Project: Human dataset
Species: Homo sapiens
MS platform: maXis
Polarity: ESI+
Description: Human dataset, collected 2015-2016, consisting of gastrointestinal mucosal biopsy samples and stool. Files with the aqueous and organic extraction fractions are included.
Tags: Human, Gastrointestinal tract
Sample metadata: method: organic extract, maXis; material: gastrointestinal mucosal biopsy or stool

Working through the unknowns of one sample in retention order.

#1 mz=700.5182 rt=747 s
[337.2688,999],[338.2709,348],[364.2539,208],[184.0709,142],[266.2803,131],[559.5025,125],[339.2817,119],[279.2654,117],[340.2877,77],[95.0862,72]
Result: Tentative composition C35H74NO12+. This spectrum alone may not be enough to confirm it. Some main peaks are unassigned, so the spectrum may be mixed.

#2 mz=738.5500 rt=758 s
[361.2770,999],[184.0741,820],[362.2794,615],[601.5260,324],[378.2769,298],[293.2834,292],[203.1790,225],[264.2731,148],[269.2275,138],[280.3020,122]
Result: Tentative formulas, best first: C42H76NO9+ (score 0.41, explains 74%).

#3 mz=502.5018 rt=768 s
[264.2700,999] = C18H34N+,[265.2749,227],[256.2668,61],[119.0824,59],[347.1143,58],[405.2643,57],[177.1147,55],[239.7962,50],[499.5017,48],[424.3393,47]
Result: Tentative composition C34H64NO+. A better scan would help confirm this.

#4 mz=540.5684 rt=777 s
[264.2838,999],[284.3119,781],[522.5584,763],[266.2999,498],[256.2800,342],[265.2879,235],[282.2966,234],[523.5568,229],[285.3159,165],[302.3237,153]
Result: Tentative composition C35H74NO2+. Some main peaks are unassigned, so the spectrum may be mixed.

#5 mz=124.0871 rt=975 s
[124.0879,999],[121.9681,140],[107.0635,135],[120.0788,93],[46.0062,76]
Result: Tentative composition C6H10N3+. A better scan would help confirm this.

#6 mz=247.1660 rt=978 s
[124.0868,999] = C6H10N3+,[148.0875,430] = C8H10N3+,[165.1136,159] = C8H13N4+,[125.0890,121],[107.0603,103] = C6H7N2+,[149.0907,79],[187.0929,34],[207.1402,31],[133.1018,27],[190.0573,26]
Result: Tentative composition C12H19N6+.

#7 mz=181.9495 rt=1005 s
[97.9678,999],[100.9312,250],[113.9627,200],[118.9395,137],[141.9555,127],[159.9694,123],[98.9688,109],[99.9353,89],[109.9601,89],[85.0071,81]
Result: Likely inorganic or metal-containing ion.
